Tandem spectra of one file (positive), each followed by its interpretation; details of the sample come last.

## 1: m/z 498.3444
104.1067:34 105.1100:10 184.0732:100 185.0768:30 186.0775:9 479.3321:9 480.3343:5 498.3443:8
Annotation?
Ion formula probably C24H51NO7P+. The selected precursor is its M+2 isotope peak. Confidence 0.78. It comes off at 7.4 min.

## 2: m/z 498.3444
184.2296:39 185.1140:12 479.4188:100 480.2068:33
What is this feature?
Ion formula probably C24H51NO7P+. The selected precursor is its M+2 isotope peak. It comes off at 7.4 min.

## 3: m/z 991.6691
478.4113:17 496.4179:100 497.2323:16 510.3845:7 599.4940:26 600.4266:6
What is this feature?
The ion is C48H101N2O14P2+. This scan alone may not settle the call. Confidence 0.96. It comes off at 7.4 min.
Annotated peaks: 478.4113: C26H56NO6+ | 599.4940: C32H73O5P2+

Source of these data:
Organism or sample type: Homo sapiens
Preparation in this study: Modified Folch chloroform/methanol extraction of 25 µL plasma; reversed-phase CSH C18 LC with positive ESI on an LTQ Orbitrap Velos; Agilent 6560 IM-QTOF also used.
Extract: modified Folch chloroform/methanol
Method: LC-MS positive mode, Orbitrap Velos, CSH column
Material: plasma
Project: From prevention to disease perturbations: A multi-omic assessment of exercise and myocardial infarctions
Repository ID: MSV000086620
